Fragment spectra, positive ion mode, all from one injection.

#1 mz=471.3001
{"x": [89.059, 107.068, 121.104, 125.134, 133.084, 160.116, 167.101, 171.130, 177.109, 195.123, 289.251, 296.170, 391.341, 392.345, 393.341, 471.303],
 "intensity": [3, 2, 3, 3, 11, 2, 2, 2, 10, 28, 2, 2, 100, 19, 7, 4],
 "label": ["", "", "", "", "", "", "", "", "", "C8H19O5+", "", "", "C22H47O5+ (loss of SO3)", "", "", "precursor"]}
-> Best ion formula, uncertain: C22H47O8S+. Another ion of the same compound would help confirm this. Retention 6.8 min.

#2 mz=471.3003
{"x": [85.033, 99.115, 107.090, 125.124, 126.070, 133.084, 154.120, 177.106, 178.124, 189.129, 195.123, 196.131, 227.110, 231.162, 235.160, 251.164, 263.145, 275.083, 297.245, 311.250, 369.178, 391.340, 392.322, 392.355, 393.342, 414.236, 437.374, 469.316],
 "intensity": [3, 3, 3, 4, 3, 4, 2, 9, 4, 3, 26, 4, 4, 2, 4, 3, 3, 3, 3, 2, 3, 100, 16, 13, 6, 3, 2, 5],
 "label": ["", "", "", "", "", "", "", "", "", "", "C8H19O5+", "", "", "", "", "", "", "", "", "", "", "C22H47O5+ (loss of SO3)", "", "", "", "", "", ""]}
-> Tentatively CCCCCCCCCCCCCCOCCOCCOCCOCCOS(=O)(=O)O or a related isomer (C22H46O8S, [M+H]+). A better scan would help confirm this. Retention 6.9 min.
Candidates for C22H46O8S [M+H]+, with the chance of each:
0.63 CCCCCCCCCCCCCCOCCOCCOCCOCCOS(=O)(=O)O
0.37 something else

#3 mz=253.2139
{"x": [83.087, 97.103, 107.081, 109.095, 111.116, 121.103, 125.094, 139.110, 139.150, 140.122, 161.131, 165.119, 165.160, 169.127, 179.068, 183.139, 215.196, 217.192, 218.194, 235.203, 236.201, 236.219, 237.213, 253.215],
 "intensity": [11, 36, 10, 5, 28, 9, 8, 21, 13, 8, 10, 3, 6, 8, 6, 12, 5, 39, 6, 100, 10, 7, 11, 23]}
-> Ion formula C16H29O2+; adduct and structure open. A better scan would help confirm this. Retention 6.8 min.

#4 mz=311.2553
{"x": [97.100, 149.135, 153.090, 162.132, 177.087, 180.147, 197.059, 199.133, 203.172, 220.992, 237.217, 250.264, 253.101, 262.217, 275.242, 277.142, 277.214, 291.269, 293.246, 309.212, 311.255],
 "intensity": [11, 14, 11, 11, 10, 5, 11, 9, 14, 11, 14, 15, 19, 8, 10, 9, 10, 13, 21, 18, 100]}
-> Best ion formula, uncertain: C19H35O3+. A better scan would help confirm this. Retention 6.8 min.

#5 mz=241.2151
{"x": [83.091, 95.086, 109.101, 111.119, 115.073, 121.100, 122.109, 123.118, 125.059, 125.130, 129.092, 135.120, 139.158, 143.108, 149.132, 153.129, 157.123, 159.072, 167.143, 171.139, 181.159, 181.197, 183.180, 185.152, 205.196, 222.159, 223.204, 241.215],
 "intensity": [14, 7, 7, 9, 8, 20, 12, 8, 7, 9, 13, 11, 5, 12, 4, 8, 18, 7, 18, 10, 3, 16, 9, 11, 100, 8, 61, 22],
 "label": ["", "C7H11+ (loss of C8H18O2)", "C8H13+ (loss of C7H16O2)", "", "", "C9H13+ (loss of C6H16O2)", "", "C9H15+ (loss of C6H14O2)", "", "", "C7H13O2+ (loss of C8H16)", "", "", "", "", "", "C9H17O2+ (loss of C6H12)", "", "C11H19O+ (loss of C4H10O)", "C10H19O2+ (loss of C5H10)", "", "", "", "C11H21O2+ (loss of C4H8)", "C15H25+ (loss of 2 H2O)", "", "C15H27O+ (loss of H2O)", "precursor"]}
-> Ion C15H29O2+, likely [M+H]+ of C15H28O2; structure open. Retention 6.8 min.

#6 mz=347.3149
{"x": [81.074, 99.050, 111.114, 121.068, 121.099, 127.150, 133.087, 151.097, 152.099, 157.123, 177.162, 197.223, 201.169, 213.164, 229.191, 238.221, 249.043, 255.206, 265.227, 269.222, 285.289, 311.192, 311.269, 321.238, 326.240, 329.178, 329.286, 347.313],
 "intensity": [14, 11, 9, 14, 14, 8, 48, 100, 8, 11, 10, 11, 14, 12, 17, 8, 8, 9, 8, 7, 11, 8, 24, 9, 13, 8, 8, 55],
 "label": ["", "", "", "", "", "", "", "C6H15O4+ (loss of C14H28)", "", "C9H17O2+ (loss of C11H26O2)", "", "", "", "", "", "", "", "", "", "", "", "", "", "", "", "", "", "precursor"]}
-> Best ion formula, uncertain: C20H43O4+. Retention 6.8 min.
Candidates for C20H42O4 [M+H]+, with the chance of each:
0.29 2-[2-(2-tetradecoxyethoxy)ethoxy]ethanol, CCCCCCCCCCCCCCOCCOCCOCCO
0.05 2-[2-(2-tetradecan-2-yloxyethoxy)ethoxy]ethanol, CCCCCCCCCCCCC(C)OCCOCCOCCO
0.04 1-(3-hydroxypropoxy)-3-tetradecoxypropan-2-ol, CCCCCCCCCCCCCCOCC(O)COCCCO
0.03 2-[2-(2-tetradecan-7-yloxyethoxy)ethoxy]ethanol, CCCCCCCC(CCCCCC)OCCOCCOCCO
0.59 something else

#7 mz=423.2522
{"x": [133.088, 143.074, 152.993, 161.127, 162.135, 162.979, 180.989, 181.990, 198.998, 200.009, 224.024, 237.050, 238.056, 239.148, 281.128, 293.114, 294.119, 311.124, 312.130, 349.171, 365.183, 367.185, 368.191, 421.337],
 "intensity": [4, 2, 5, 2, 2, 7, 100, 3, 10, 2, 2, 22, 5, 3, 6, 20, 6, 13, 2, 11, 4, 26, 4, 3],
 "label": ["", "", "C3H6O5P+", "", "", "C4H4O5P+", "C4H6O6P+", "", "", "", "", "", "", "", "", "C12H22O6P+ (loss of C8H18O)", "", "C12H24O7P+ (loss of C8H16)", "", "", "", "C16H32O7P+ (loss of C4H8)", "", ""]}
-> Likely dibutyl 2-dibutoxyphosphorylbutanedioate, CCCCOC(=O)CC(C(=O)OCCCC)P(=O)(OCCCC)OCCCC (C20H39O7P, [M+H]+). Retention 6.8 min.
Candidates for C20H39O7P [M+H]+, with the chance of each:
0.74 dibutyl 2-dibutoxyphosphorylbutanedioate, CCCCOC(=O)CC(C(=O)OCCCC)P(=O)(OCCCC)OCCCC
0.26 something else

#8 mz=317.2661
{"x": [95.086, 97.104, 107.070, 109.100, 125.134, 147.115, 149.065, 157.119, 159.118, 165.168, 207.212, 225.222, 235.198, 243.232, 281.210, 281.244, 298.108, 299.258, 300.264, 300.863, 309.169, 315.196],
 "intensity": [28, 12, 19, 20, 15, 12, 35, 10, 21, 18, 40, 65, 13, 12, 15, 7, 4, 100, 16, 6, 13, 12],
 "label": ["C7H11+", "", "C4H11O3+", "C8H13+", "", "C11H15+ (loss of C7H22O4)", "", "", "", "", "", "C15H29O+ (loss of C3H8O3)", "", "C15H31O2+ (loss of C3H6O2)", "", "", "", "C18H35O3+ (loss of H2O)", "", "", "", ""]}
-> Ion C18H37O4+, likely [M+H]+ of C18H36O4; structure open. Retention 6.8 min.

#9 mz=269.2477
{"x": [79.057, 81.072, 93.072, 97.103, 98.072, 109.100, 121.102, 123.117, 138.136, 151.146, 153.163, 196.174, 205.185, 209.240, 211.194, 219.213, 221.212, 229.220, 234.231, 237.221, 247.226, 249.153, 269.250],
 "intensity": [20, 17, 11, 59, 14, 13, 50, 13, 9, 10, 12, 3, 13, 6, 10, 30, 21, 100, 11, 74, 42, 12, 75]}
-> Mass differences fit CH4O to 237.221. Low-mass fragments fit 153.163 C11H21+, 123.117 C9H15+. Retention 6.9 min.

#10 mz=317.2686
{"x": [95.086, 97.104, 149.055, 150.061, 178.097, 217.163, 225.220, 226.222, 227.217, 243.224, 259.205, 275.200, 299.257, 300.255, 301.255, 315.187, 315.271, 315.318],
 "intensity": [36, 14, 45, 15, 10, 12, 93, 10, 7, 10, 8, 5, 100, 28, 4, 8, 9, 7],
 "label": ["C7H11+", "", "", "", "", "", "C15H29O+ (loss of C3H8O3)", "", "", "", "", "", "C18H35O3+ (loss of H2O)", "", "", "", "", ""]}
-> Ion C18H37O4+, likely [M+H]+ of C18H36O4; structure open. A better scan would help confirm this. Retention 6.9 min.

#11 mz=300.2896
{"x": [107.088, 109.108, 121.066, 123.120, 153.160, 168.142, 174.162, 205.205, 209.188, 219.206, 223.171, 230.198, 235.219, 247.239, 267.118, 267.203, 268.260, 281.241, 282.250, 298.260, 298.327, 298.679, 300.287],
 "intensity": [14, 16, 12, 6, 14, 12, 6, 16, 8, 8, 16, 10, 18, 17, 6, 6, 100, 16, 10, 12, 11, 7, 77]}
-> Best ion formula, uncertain: C18H38NO2+. Some main peaks are unassigned, so the spectrum may be mixed. Retention 6.8 min.

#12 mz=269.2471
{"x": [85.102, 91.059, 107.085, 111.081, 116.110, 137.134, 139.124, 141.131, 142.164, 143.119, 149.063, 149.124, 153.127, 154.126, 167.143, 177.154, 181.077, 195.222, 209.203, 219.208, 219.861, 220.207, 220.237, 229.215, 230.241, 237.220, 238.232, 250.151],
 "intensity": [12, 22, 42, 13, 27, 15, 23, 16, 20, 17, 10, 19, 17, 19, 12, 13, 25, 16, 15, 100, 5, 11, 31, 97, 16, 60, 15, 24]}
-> Ion formula C17H33O2+; adduct and structure open. Some main peaks are unassigned, so the spectrum may be mixed. Retention 6.9 min.

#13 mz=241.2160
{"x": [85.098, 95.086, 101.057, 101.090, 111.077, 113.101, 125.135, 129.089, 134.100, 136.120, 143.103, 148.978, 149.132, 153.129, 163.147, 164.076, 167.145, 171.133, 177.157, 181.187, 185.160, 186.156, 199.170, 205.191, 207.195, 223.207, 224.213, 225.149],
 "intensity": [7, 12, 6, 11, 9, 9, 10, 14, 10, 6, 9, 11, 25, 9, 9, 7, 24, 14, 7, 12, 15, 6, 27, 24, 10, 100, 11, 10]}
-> Tentatively the lipid FA 15:1 (C15H28O2, [M+H]+). Retention 6.8 min.

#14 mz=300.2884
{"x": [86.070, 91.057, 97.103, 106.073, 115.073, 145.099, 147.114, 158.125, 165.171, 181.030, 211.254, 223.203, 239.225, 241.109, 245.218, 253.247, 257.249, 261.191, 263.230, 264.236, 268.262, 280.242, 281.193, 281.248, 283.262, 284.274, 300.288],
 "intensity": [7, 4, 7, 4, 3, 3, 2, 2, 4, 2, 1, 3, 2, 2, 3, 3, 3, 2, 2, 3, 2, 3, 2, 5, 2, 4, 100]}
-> Best ion formula, uncertain: C18H38NO2+. Retention 6.8 min.

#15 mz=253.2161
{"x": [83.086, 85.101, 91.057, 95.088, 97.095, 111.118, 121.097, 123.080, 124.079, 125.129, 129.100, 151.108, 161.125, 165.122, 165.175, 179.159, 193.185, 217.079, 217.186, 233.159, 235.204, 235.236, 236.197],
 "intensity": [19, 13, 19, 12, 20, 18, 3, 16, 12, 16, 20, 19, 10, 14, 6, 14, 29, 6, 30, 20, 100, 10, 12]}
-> Ion C16H29O2+, likely [M+H]+ of C16H28O2; structure open. Some main peaks are unassigned, so the spectrum may be mixed. Retention 6.8 min.

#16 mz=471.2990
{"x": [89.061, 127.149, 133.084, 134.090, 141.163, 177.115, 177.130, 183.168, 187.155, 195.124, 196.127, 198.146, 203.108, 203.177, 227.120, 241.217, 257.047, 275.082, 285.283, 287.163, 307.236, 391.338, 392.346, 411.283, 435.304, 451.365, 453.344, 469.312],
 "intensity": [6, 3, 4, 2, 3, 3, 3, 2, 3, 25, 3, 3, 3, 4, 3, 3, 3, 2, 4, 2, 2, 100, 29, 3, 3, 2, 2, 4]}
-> Ion formula C22H47O8S+; adduct and structure open. A better scan would help confirm this. Some main peaks are unassigned, so the spectrum may be mixed. Retention 6.9 min.

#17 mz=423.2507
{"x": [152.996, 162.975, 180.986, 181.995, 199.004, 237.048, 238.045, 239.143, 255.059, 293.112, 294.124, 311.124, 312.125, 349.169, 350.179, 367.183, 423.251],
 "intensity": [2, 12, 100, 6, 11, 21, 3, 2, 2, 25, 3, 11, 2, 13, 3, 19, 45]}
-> Best ion formula, uncertain: C20H40O7P+. A better scan would help confirm this. Some main peaks are unassigned, so the spectrum may be mixed. Retention 6.8 min.

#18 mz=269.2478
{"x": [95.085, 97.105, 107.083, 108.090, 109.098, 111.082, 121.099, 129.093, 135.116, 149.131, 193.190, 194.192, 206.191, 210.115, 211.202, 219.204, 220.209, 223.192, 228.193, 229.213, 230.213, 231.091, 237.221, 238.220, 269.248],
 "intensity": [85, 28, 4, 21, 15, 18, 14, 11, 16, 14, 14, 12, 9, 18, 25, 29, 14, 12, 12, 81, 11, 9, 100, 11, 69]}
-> Ion C17H33O2+, likely [M+H]+ of C17H32O2; structure open. Retention 6.9 min.

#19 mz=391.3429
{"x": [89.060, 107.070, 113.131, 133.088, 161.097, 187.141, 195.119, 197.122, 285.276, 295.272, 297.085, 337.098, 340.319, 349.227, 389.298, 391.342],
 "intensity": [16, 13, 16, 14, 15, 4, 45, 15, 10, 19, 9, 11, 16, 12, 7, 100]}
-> Best ion formula, uncertain: C22H47O5+. A better scan would help confirm this. Retention 6.9 min.

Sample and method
Source: Homo sapiens
Mass spectrometer: maXis
Preparation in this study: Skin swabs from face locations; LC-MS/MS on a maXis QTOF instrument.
Sample metadata: treatment: Colgate facial cleanser; time: day 1, 4 hours after first use; material: facial skin swab
Project: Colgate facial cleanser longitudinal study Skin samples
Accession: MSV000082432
